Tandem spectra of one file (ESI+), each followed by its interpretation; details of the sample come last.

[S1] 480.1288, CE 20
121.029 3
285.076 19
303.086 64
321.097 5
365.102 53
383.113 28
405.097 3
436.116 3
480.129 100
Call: Formula candidates: C25H22NO9+ (95% of fragment height).

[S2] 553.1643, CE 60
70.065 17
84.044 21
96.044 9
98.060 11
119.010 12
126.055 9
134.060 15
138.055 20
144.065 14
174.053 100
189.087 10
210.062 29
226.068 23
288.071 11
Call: Low-mass fragments fit 144.065 C6H10NO3+, 138.055 C7H8NO2+, 134.060 C8H8NO+, 84.044 C4H6NO+, 70.065 C4H8N+. Possible markers: 84.044 (glutamate or glutamine fragment), 70.065 (proline immonium).

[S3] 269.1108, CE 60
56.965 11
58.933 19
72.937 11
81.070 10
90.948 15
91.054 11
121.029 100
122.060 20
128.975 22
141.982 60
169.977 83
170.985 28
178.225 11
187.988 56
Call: Ion formula C10H18N2NaO5+; adduct and structure open. This scan alone may not settle the call. Much of the strong signal is not assigned to this ion.

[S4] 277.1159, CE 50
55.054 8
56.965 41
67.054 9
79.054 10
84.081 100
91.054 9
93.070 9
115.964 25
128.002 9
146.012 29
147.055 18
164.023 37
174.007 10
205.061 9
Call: Best ion formula, uncertain: C12H18N2NaO4+. Confidence 0.66.

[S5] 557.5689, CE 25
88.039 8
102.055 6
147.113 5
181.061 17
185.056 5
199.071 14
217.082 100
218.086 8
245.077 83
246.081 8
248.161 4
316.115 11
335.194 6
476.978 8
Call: Low-mass fragments fit 147.113 C6H15N2O2+, 102.055 C4H8NO2+, 88.039 C3H6NO2+.

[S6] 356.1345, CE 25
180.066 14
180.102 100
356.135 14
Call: Losses from the precursor: C6H8O6 to 180.102. C16H22NO8+; most likely C16H21NO8 as [M+H]+. No structure assigned. Confidence 0.80.

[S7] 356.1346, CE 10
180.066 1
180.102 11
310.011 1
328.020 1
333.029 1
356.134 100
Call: Losses from the precursor: C6H8O6 to 180.102. C16H22NO8+; most likely C16H21NO8 as [M+H]+. No structure assigned. Confidence 0.75.

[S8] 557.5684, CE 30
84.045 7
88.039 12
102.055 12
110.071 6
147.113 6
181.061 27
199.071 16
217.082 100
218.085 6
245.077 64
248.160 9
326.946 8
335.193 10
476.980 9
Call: Low-mass fragments fit 147.113 C6H15N2O2+, 110.071 C5H8N3+, 102.055 C4H8NO2+, 88.039 C3H6NO2+, 84.045 C4H6NO+.

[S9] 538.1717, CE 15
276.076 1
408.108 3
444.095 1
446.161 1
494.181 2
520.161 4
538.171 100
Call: Losses from the precursor: H2O to 520.161, CO2 to 494.181.

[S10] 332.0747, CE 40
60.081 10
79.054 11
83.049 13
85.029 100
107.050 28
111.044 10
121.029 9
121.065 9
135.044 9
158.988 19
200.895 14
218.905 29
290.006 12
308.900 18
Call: C14H15NNaO7+; most likely C14H15NO7 as [M+Na]+. No structure assigned. Class: Organooxygen compounds. This scan alone may not settle the call. Confidence 0.93.

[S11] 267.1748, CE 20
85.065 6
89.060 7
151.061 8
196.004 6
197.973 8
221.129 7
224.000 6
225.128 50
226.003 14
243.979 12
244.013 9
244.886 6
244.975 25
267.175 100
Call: Losses from the precursor: C3H6 to 225.128. Best ion formula, uncertain: C19H23O+.

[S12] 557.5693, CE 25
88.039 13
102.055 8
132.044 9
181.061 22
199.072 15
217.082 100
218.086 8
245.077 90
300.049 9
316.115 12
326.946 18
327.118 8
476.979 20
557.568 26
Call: Low-mass fragments fit 102.055 C4H8NO2+, 88.039 C3H6NO2+.

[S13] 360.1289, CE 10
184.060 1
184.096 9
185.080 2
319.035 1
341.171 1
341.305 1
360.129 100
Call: Losses from the precursor: C6H8O6 to 184.096. Ion formula C15H22NO9+; adduct and structure open. This scan alone may not settle the call.

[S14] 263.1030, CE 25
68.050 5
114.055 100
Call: C13H15N2O4+; most likely C13H14N2O4 as [M+H]+. No structure assigned. Confidence 0.88.

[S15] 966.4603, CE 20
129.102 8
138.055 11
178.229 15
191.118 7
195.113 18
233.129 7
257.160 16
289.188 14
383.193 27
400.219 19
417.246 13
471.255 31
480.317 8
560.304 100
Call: [M+H]+ of C39H67N9O19; probably (NAG)(NAM)-AqKAA, CC(=O)NC1C(OC2C(CO)OC(O)C(NC(C)=O)C2OC(C)C(=O)NC(C)C(=O)NC(CCC(=O)NC(CCCCN)C(=O)NC(C)C(=O)NC(C)C(=O)O)C(N)=O)OC(CO)C(O)C1O or a near isomer. Class: Carboxylic acids and derivatives. This scan alone may not settle the call. Confidence 0.80.

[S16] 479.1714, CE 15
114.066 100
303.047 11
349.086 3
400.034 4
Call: Low-mass fragments fit 114.066 C4H8N3O+. Formula candidates: C20H27N6O6S+ (79% of fragment height).

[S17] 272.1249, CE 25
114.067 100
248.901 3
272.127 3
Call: Best ion formula, uncertain: C11H18N3O5+. This scan alone may not settle the call. Confidence 0.71.

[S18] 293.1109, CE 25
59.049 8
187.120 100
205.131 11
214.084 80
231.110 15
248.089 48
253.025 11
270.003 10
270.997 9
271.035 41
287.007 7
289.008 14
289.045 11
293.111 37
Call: Losses from the precursor: CH3NO to 248.089. C12H18N2NaO5+; most likely C12H18N2O5 as [M+Na]+. No structure assigned. Confidence 0.71.

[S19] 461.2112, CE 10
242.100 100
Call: Ion formula C18H34N2NaO10+; adduct and structure open. This scan alone may not settle the call. Confidence 0.94.

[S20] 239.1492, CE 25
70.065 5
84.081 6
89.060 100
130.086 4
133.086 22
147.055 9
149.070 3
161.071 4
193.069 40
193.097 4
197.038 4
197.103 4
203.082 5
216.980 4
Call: C10H23O6+; most likely C10H22O6 as [M+H]+. No structure assigned. This scan alone may not settle the call. Confidence 0.90.
Possible structures for C10H22O6 [M+H]+ (probability): pentaethylene glycol, OCCOCCOCCOCCOCCO: 39%; other: 61%

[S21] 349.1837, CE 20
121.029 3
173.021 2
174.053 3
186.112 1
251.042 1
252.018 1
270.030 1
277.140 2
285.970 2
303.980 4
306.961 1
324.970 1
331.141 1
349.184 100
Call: Best ion formula, uncertain: C14H30NaO8+. This ion alone may not settle the call.

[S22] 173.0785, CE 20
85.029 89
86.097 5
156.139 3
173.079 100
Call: Formula candidates: C6H14NaO4+ (51% of fragment height).

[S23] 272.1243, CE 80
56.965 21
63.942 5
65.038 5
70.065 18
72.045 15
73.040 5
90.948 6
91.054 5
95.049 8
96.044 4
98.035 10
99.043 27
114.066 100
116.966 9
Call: Best ion formula, uncertain: C11H18N3O5+. Confidence 0.53.

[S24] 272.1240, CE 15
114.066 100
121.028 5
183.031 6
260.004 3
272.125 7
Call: Best ion formula, uncertain: C11H18N3O5+. This scan alone may not settle the call. Confidence 0.86.

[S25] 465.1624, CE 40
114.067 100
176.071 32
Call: Low-mass fragments fit 114.067 C4H8N3O+. Formula candidates: C20H25N4O9+ (94% of fragment height). The first would be C20H24N4O9 as [M+H]+.

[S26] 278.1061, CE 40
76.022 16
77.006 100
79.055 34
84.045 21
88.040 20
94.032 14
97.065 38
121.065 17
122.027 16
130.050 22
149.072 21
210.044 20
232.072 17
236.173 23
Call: Losses from the precursor: C5H8 to 210.044. C11H20NO5S+; most likely C11H19NO5S as [M+H]+. No structure assigned. Confidence 0.75.

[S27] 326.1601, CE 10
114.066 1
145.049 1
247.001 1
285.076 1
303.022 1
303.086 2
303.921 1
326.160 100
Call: Best ion formula, uncertain: C16H24NO6+. This scan alone may not settle the call.

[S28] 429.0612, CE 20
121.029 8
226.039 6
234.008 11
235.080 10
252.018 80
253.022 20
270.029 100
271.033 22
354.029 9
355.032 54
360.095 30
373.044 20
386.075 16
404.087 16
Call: Reads as metal adduct ion. Confidence 0.57.

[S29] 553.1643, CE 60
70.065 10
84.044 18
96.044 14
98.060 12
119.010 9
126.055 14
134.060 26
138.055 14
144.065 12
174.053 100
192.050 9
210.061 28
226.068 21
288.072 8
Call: Low-mass fragments fit 138.055 C7H8NO2+, 126.055 C6H8NO2+, 98.060 C5H8NO+, 96.044 C5H6NO+, 84.044 C4H6NO+. Possible markers: 84.044 (glutamate or glutamine fragment).

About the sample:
Organism listed for the study: Homo sapiens
Dataset: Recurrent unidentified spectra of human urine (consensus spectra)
